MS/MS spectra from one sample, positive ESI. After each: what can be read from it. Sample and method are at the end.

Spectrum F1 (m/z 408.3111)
81.070 3
95.086 4
107.086 4 C8H11+
109.101 3
121.101 4 C9H13+
133.101 4
145.101 3
147.117 4
159.117 5 C12H15+
161.133 3
213.164 8 C16H21+ (loss of C8H21NO4)
227.179 4
285.222 4
319.242 10 C24H31+ (loss of H11NO4)
337.253 44 C24H33O+ (loss of H9NO3)
355.264 100 C24H35O2+ (loss of 2 H2O + NH3)
373.274 32 C24H37O3+ (loss of H2O + NH3)
408.314 7 C24H42NO4+ precursor
Interpretation: Tentatively 7alpha-hydroxy-3-oxo-5beta-cholan-24-oate, CC(CCC(=O)O)C1CCC2C3C(O)CC4CC(=O)CCC4(C)C3CCC12C or a related isomer (C24H38O4, [M+NH4]+). Class: Steroids and steroid derivatives. RT = 10.0 min.
Structure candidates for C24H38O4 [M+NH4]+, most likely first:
  Apocholic acid, CC(CCC(=O)O)C1CCC2=C3CCC4CC(O)CCC4(C)C3CC(O)C21C, p=0.30
  7alpha-hydroxy-3-oxo-5beta-cholan-24-oate, CC(CCC(=O)O)C1CCC2C3C(O)CC4CC(=O)CCC4(C)C3CCC12C, p=0.12
  other, p=0.58

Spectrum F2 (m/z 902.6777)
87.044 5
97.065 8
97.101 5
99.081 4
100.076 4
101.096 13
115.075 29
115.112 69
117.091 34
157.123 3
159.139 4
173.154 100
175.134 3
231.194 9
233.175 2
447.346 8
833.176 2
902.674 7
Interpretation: Small ions: 173.154 C10H21O2+, 117.091 C6H13O2+, 115.112 C7H15O+, 115.075 C6H11O2+, 101.096 C6H13O+, 97.065 C6H9O+. RT = 11.6 min

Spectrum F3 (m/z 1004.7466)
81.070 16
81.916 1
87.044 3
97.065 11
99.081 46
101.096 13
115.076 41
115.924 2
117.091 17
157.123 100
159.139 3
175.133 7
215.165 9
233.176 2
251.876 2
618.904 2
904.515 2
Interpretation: Small ions: 157.123 C9H17O2+, 117.091 C6H13O2+, 115.076 C6H11O2+, 101.096 C6H13O+, 99.081 C6H11O+, 97.065 C6H9O+, 81.070 C6H9+. RT = 11.5 min

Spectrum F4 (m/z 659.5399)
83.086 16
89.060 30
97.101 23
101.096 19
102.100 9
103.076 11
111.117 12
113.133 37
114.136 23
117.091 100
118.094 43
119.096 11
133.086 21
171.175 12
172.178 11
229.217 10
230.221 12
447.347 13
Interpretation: Small ions: 171.175 C11H23O+, 117.091 C6H13O2+, 113.133 C8H17+, 111.117 C8H15+, 103.076 C5H11O2+, 101.096 C6H13O+, 97.101 C7H13+, 89.060 C4H9O2+, 83.086 C6H11+. Commonly read as 89.060 (polyethylene glycol unit), though other structures fit. RT = 11.5 min

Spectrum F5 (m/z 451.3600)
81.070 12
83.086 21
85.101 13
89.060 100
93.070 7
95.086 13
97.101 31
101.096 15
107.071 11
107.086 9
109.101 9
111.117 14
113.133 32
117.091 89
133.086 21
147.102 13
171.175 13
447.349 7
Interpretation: Small ions: 171.175 C11H23O+, 147.102 C7H15O3+, 117.091 C6H13O2+, 113.133 C8H17+, 111.117 C8H15+, 109.101 C8H13+, 107.086 C8H11+, 107.071 C4H11O3+, 101.096 C6H13O+, 97.101 C7H13+, 95.086 C7H11+, 93.070 C7H9+, 89.060 C4H9O2+, 85.101 C6H13+, 83.086 C6H11+, 81.070 C6H9+. Commonly read as 89.060 (polyethylene glycol unit), though other structures fit. RT = 10.8 min

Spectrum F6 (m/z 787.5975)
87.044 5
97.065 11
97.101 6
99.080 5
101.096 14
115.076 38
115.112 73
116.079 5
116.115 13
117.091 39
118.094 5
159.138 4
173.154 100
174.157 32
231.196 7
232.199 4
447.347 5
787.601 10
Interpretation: Small ions: 173.154 C10H21O2+, 117.091 C6H13O2+, 115.112 C7H15O+, 115.076 C6H11O2+, 101.096 C6H13O+, 99.080 C6H11O+, 97.101 C7H13+, 97.065 C6H9O+. RT = 11.3 min

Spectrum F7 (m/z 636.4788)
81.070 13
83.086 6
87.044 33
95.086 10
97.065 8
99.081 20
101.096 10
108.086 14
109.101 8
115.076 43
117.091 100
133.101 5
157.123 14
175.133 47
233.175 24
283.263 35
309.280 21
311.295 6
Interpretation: Small ions: 157.123 C9H17O2+, 117.091 C6H13O2+, 115.076 C6H11O2+, 109.101 C8H13+, 101.096 C6H13O+, 99.081 C6H11O+, 97.065 C6H9O+, 95.086 C7H11+, 87.044 C4H7O2+, 83.086 C6H11+, 81.070 C6H9+. RT = 11.6 min

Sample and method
Source given for the study: environmental samples
Instrument: Q Exactive
Preparation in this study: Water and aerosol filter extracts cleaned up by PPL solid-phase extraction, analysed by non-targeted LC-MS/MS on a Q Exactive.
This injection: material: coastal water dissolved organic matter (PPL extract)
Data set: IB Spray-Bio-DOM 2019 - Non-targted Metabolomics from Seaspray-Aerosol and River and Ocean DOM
